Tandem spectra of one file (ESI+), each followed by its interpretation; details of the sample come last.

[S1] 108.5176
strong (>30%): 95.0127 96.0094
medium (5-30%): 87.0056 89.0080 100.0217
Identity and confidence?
Not annotated. RT 6.5 min.

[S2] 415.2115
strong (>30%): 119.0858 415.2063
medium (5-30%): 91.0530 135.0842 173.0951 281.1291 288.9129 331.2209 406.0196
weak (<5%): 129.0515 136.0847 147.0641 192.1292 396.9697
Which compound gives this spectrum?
Likely formula C24H30O6 ([M+H]+, ion C24H31O6+). RT 6.1 min.
Fragment ions: 91.0530: C7H7+ | 119.0858: C9H11+ | 147.0641: C6H11O4+ | 173.0951: C12H13O+
Candidates for C24H30O6 [M+H]+, with the chance of each: 0.19 Dimethyldibenzylidene sorbitol, Cc1ccc(C2OC3COC(c4ccc(C)c(C)c4)OC3C(C(O)CO)O2)cc1C | 0.13 CCc1ccc(C2OC3COC(c4ccc(CC)cc4)OC3C(C(O)CO)O2)cc1 | 0.68 none of these

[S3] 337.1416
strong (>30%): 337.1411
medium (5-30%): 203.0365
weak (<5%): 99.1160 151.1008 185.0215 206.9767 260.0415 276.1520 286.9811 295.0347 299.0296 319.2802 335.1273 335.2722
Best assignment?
Ion formula probably C19H22NaO4+. A better scan would help confirm this. RT 6.2 min.

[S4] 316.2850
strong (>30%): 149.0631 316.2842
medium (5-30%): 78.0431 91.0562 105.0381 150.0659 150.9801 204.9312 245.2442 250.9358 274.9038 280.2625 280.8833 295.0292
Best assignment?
Ion formula C18H38NO3+; adduct and structure open. A better scan would help confirm this. Much of the strong signal is not assigned to this ion. RT 6.0 min.

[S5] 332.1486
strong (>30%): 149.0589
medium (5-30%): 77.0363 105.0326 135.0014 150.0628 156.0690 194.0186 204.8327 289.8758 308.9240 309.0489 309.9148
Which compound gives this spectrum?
Likely Diethylene glycol dibenzoate, O=C(OCCOCCOC(=O)c1ccccc1)c1ccccc1 (C18H18O5, [M+NH4]+). A better scan would help confirm this. RT 6.0 min.
Fragment ions: 105.0326: C7H5O+ benzoyl | 149.0589: C9H9O2+ (*CCOC(=O)c1ccccc1)
Candidates for C18H18O5 [M+NH4]+, with the chance of each: 0.78 Diethylene glycol dibenzoate, O=C(OCCOCCOC(=O)c1ccccc1)c1ccccc1 | 0.22 none of these

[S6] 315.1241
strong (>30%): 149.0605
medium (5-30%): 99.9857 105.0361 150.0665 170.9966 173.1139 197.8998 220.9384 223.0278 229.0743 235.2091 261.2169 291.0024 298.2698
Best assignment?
Ion formula probably C18H19O5+. A better scan would help confirm this. RT 6.0 min.
Fragment ions: 149.0605: C9H9O2+ loss of C9H10O3
Candidates for C18H18O5 [M+H]+, with the chance of each: 0.10 Diethylene glycol dibenzoate, O=C(OCCOCCOC(=O)c1ccccc1)c1ccccc1 | 0.90 none of these

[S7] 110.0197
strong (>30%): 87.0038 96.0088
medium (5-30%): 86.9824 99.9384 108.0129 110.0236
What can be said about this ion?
Probably not a sample metabolite as such: magnesium adduct ion, MgC2H7O2Na+. A better scan would help confirm this. RT 5.9 min.

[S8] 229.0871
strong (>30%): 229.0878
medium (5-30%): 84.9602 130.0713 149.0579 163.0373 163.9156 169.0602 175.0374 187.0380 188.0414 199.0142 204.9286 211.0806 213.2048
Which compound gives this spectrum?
Likely formula C14H12O3 ([M+H]+, ion C14H13O3+). RT 6.5 min.

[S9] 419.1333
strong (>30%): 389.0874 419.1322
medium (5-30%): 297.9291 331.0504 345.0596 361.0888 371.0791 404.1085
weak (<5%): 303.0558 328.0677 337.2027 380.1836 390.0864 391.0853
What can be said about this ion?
Likely formula C21H22O9 ([M+H]+, ion C21H23O9+). Class: Flavonoids. RT 6.3 min.
Fragment ions: 345.0596: C17H13O8+ loss of C4H10O | 361.0888: C18H17O8+ loss of C3H6O | 371.0791: C19H15O8+ loss of C2H8O | 389.0874: C19H17O9+ loss of C2H6 | 419.1322: precursor
Candidates for C21H22O9 [M+H]+, with the chance of each: 0.10 COc1ccc(-c2oc3c(OC)c(OC)c(OC)c(O)c3c(=O)c2OC)cc1OC | 0.07 Natsudaidain, COc1ccc(-c2oc3c(OC)c(OC)c(OC)c(OC)c3c(=O)c2O)cc1OC | 0.06 Gardenin A, COc1cc(-c2cc(=O)c3c(O)c(OC)c(OC)c(OC)c3o2)cc(OC)c1OC | 0.05 8-Hydroxy-3,5,7,3',4',5'-hexamethoxyflavone, COc1cc(-c2oc3c(O)c(OC)cc(OC)c3c(=O)c2OC)cc(OC)c1OC | 0.03 7-Hydroxy-3,3',4',5,6,8-hexamethoxyflavone, COc1ccc(-c2oc3c(OC)c(O)c(OC)c(OC)c3c(=O)c2OC)cc1OC | 0.69 none of these

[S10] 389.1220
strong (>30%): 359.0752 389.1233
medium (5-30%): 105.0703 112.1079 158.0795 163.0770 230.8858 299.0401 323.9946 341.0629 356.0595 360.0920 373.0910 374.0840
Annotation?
Ion formula C20H21O8+; adduct and structure open. A better scan would help confirm this. RT 6.0 min.

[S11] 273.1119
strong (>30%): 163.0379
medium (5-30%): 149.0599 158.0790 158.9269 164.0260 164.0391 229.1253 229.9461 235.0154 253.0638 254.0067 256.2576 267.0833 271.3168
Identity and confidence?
Ion formula probably C16H17O4+. A better scan would help confirm this. RT 6.0 min.
Fragment ions: 149.0599: C9H9O2+ loss of C7H8O2 | 163.0379: C9H7O3+ loss of C7H10O

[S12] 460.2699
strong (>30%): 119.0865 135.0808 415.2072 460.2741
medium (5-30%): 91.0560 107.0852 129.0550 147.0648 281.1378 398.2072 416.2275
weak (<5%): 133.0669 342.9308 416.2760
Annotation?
Ion formula probably C26H38NO6+. RT 6.1 min.
Fragment ions: 107.0852: C8H11+ | 119.0865: C9H11+ | 129.0550: C6H9O3+ | 135.0808: C9H11O+ | 147.0648: C6H11O4+ | 281.1378: C15H21O5+ loss of C11H17NO | 416.2760: C25H38NO4+ loss of CO2 | 460.2741: precursor

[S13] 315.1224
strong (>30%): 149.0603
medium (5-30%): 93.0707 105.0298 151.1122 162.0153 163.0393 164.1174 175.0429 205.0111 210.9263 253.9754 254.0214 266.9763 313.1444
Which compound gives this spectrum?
Ion formula probably C18H19O5+. RT 6.1 min.
Fragment ions: 93.0707: C7H9+ | 149.0603: C9H9O2+ loss of C9H10O3 | 151.1122: C10H15O+ loss of C8H4O4 | 163.0393: C9H7O3+ loss of C9H12O2
Candidates for C18H18O5 [M+H]+, with the chance of each: 0.36 Diethylene glycol dibenzoate, O=C(OCCOCCOC(=O)c1ccccc1)c1ccccc1 | 0.64 none of these

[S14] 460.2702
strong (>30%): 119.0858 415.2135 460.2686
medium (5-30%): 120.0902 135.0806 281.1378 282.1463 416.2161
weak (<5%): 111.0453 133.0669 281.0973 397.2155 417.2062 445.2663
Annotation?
Ion formula probably C26H38NO6+. RT 6.1 min.
Fragment ions: 111.0453: C6H7O2+ | 119.0858: C9H11+ | 135.0806: C9H11O+ | 281.1378: C15H21O5+ loss of C11H17NO | 415.2135: C24H31O6+ loss of C2H7N | 460.2686: precursor

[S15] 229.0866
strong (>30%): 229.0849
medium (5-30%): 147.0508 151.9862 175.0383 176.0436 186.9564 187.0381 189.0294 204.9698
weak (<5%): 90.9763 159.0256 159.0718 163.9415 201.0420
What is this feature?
Ion formula C14H13O3+; adduct and structure open. A better scan would help confirm this. RT 5.9 min.

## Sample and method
Source: Citrus sinensis
Mass spectrometer: maXis 4G
Preparation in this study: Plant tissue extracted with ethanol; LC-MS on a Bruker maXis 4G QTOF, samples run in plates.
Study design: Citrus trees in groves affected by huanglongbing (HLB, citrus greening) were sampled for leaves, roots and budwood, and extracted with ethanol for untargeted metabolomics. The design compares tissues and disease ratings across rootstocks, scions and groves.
Material: Budwood
Strain: Ruby Red
Genotype: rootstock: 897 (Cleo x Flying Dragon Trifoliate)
Health: Survivor
Hlb disease rating: 1
Dataset: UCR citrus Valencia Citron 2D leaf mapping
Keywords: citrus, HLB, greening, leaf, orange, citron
